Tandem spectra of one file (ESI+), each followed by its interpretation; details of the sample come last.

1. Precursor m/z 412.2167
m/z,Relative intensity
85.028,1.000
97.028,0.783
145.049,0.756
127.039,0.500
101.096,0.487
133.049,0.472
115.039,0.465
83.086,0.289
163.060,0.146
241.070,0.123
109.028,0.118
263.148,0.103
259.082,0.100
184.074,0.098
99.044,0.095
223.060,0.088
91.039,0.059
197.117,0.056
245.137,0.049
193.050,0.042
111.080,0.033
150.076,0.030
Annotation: [M+NH4]+ of C17H30O10; probably 3-Hexenylvicianoside, CCC=CCCOC1OC(COC2OCC(O)C(O)C2O)C(O)C(O)C1O or a near isomer. tR 2.1 min.
Fragment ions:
  83.086 C6H11+
  85.028 C4H5O2+
  91.039 C3H7O3+
  97.028 C5H5O2+
  99.044 C5H7O2+
  101.096 C6H13O+
  109.028 C6H5O2+
  115.039 C5H7O3+
  127.039 C6H7O3+
  133.049 C5H9O4+
  145.049 C6H9O4+
  163.060 C6H11O5+
  197.117 C11H17O3+
  223.060 C11H11O5+
  245.137 C12H21O5+
  263.148 C12H23O6+
Structure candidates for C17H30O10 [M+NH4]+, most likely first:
  3-Hexenylvicianoside, CCC=CCCOC1OC(COC2OCC(O)C(O)C2O)C(O)C(O)C1O (0.40)
  CCC=CCCOC1OC(COC2OC(CO)C(O)C2O)C(O)C(O)C1O (0.09)
  CCC=CCCOC1OC(COC2OCC(O)(CO)C2O)C(O)C(O)C1O (0.04)
  other (0.47)

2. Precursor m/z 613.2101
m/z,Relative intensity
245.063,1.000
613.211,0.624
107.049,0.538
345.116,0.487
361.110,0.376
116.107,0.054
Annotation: Best ion formula, uncertain: C26H38NaO15+. tR 2.4 min.
Fragment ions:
  107.049 C7H7O+
  245.063 C8H14NaO7+
  345.116 C13H22NaO9+
  361.110 C13H22NaO10+
  613.211 precursor

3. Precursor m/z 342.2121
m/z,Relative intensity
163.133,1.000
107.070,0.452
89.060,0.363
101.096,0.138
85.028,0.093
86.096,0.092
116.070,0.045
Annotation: [M+NH4]+ of C14H28O8; probably CCCCOCCOCCOC1OC(CO)C(O)C(O)C1O or a near isomer. tR 2.2 min.
Fragment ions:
  85.028 C4H5O2+
  89.060 C4H9O2+
  101.096 C6H13O+
  107.070 C4H11O3+
  163.133 C8H19O3+
Structure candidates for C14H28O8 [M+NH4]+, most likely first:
  CCCCOCCOCCOC1OC(CO)C(O)C(O)C1O (0.74)
  other (0.26)

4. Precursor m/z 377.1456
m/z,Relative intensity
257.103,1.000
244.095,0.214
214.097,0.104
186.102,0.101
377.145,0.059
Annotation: Likely Riboflavin, Cc1cc2nc3c(=O)[nH]c(=O)nc-3n(CC(O)C(O)C(O)CO)c2cc1C (C17H20N4O6, [M+H]+). Class: Pteridines and derivatives. tR 2.6 min.
Fragment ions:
  186.102 C11H12N3+
  214.097 C12H12N3O+
  257.103 C13H13N4O2+
  377.145 precursor
Structure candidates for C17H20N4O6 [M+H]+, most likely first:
  Riboflavin, Cc1cc2nc3c(=O)[nH]c(=O)nc-3n(CC(O)C(O)C(O)CO)c2cc1C (0.80)
  other (0.20)

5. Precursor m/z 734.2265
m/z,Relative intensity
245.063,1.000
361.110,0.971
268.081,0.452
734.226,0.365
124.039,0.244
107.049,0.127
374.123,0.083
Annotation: Candidate ion formulas, none certain: C32H41NNaO17+ (score 0.73, explains 96%). Top candidate: [M+Na]+ of C32H41NO17. Under C32H41NNaO17+: fragments: 374.123 C19H20NO7+, 361.110 C13H22NaO10+, 268.081 C12H14NO6+, 245.063 C8H14NaO7+, 124.039 C6H6NO2+, 107.049 C7H7O+. tR 2.6 min.

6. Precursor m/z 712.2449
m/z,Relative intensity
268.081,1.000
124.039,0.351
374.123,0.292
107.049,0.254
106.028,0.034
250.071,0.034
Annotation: Candidate ion formulas, none certain: C32H42NO17+ (score 0.88, explains 100%). Top candidate: [M+NH4]+ of C32H38O17. Under C32H42NO17+: main product ions: 374.123 C19H20NO7+, 268.081 C12H14NO6+, 107.049 C7H7O+. tR 2.6 min.

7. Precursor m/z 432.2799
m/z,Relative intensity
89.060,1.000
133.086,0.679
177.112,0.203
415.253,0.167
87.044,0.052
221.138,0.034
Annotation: Likely Nonaethylene glycol, OCCOCCOCCOCCOCCOCCOCCOCCOCCO (C18H38O10, [M+NH4]+). Class: Organooxygen compounds. tR 2.1 min.
Fragment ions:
  87.044 C4H7O2+
  89.060 C4H9O2+
  133.086 C6H13O3+
  177.112 C8H17O4+
  415.253 C18H39O10+
Structure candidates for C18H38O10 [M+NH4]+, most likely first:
  Nonaethylene glycol, OCCOCCOCCOCCOCCOCCOCCOCCOCCO (0.88)
  other (0.12)

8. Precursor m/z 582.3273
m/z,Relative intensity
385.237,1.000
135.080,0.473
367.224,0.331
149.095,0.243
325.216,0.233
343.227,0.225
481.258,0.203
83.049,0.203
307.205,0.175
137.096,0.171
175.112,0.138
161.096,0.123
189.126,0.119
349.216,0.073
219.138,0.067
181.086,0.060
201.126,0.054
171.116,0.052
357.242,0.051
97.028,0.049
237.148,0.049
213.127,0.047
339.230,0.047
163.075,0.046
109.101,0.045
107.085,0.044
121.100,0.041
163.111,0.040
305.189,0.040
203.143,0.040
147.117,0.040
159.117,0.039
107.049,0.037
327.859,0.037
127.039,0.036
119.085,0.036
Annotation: C30H48NO10+; most likely C30H44O10 as [M+NH4]+. No structure assigned. tR 2.6 min.
Fragment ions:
  83.049 C5H7O+
  97.028 C5H5O2+
  107.085 C8H11+
  109.101 C8H13+
  121.100 C9H13+
  135.080 C9H11O+
  137.096 C9H13O+
  149.095 C10H13O+
  161.096 C11H13O+
  163.075 C10H11O2+
  163.111 C11H15O+
  171.116 C13H15+
  175.112 C12H15O+
  181.086 C10H13O3+
  189.126 C13H17O+
  201.126 C14H17O+
  203.143 C14H19O+
  213.127 C15H17O+
  219.138 C14H19O2+
  237.148 C14H21O3+
  305.189 C22H25O+
  307.205 C22H27O+
  325.216 C22H29O2+
  339.230 C23H31O2+
  343.227 C22H31O3+
  357.242 C23H33O3+
  385.237 C24H33O4+
  481.258 C29H37O6+
Structure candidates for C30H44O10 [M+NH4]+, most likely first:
  CC(=O)C1C(O)CC2(C)C3CC=C4C(CC(OC5OC(CO)C(O)C(O)C5O)C(=O)C4(C)C)C3(C)C(=O)CC12C (0.22)
  other (0.78)

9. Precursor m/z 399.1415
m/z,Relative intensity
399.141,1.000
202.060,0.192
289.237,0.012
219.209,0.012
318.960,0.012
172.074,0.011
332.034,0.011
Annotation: Best ion formula, uncertain: C20H24NaO7+. A better scan would help confirm this. tR 2.5 min.
Fragment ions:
  202.060 C10H11NaO3+•
  399.141 precursor

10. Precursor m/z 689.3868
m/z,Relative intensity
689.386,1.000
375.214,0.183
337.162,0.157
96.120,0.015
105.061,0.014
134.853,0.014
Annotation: Best ion formula, uncertain: C36H58NaO11+. tR 2.6 min.
Fragment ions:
  337.162 C16H26NaO6+
  375.214 C20H32NaO5+
  689.386 precursor

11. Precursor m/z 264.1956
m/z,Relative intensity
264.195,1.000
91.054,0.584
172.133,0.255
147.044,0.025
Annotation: C16H26NO2+; most likely C16H25NO2 as [M+H]+. No structure assigned. tR 2.3 min.
Fragment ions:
  91.054 C7H7+
  172.133 C9H18NO2+
  264.195 precursor
Structure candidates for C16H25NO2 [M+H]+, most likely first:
  2-[1-benzyl-4-(2-hydroxyethyl)piperidin-4-yl]ethanol, OCCC1(CCO)CCN(Cc2ccccc2)CC1 (0.17)
  5-pentyl-4-phenylmethoxyoxolan-3-amine, CCCCCC1OCC(N)C1OCc1ccccc1 (0.03)
  other (0.80)

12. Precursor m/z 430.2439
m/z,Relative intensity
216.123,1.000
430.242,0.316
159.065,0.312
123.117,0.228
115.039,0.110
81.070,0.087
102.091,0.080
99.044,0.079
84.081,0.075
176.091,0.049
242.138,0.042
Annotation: Likely COC(=O)CCC(=O)OCCN1C(C)(C)CC(OC(=O)CCC(=O)OC)CC1(C)C (C21H35NO8, [M+H]+). tR 2.6 min.
Fragment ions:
  81.070 C6H9+
  84.081 C5H10N+ tetrahydropyridinium (piperidine type)
  99.044 C5H7O2+
  102.091 C5H12NO+
  115.039 C5H7O3+
  123.117 C9H15+
  159.065 C7H11O4+
  176.091 C7H14NO4+
  216.123 C10H18NO4+
  242.138 C12H20NO4+
  430.242 precursor
Structure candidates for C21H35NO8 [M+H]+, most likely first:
  COC(=O)CCC(=O)OCCN1C(C)(C)CC(OC(=O)CCC(=O)OC)CC1(C)C (0.78)
  other (0.22)

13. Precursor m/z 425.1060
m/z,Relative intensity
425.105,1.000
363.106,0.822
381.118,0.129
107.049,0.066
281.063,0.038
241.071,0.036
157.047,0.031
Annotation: Fragments with one fitting formula: 107.049 C7H7O+. Candidate ion formulas, none certain: C16H23N2NaO8P+ (score 0.22, explains 95%). tR 2.5 min.

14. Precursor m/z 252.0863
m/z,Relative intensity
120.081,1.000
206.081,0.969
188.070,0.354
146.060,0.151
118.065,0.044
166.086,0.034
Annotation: Likely n-carboxyacetyl-d-phenylalanine, O=C(O)CC(=O)NC(Cc1ccccc1)C(=O)O (C12H13NO5, [M+H]+). Class: Carboxylic acids and derivatives. tR 2.2 min.
Fragment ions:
  118.065 C8H8N+
  120.081 C8H10N+ phenylalanine immonium
  146.060 C9H8NO+
  188.070 C11H10NO2+
  206.081 C11H12NO3+
Structure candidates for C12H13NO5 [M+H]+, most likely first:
  n-carboxyacetyl-d-phenylalanine, O=C(O)CC(=O)NC(Cc1ccccc1)C(=O)O (0.75)
  other (0.25)

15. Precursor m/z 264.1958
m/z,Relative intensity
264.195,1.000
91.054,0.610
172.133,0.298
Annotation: C16H26NO2+; most likely C16H26NO2 as [M]+. No structure assigned. tR 2.3 min.
Fragment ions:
  91.054 C7H7+
  172.133 C9H18NO2+
  264.195 precursor
Structure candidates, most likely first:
  COC(=O)CCCCC[N+](C)(C)Cc1ccccc1 as [M]+ (in silico) (0.21)
  methyl 6-[benzyl(ethyl)amino]hexanoate, CCN(CCCCCC(=O)OC)Cc1ccccc1 as [M+H]+ (0.09)
  other (0.70)

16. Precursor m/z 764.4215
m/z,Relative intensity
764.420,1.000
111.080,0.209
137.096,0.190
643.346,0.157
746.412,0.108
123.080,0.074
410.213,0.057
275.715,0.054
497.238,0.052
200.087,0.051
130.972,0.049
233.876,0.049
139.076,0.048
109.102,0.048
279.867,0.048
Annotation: Precursor loses H2O to 746.412. Fragments with one fitting formula: 139.076 C8H11O2+, 137.096 C9H13O+, 123.080 C8H11O+, 109.102 C8H13+. tR 2.4 min.

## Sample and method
Source: Cucumis melo
MS platform: Q Exactive
Sample metadata: root section: inicio; material: radicle section (root); time: 5 days after seed treatment; extract: methanol
Project: Roots metabolome analysis bacteria
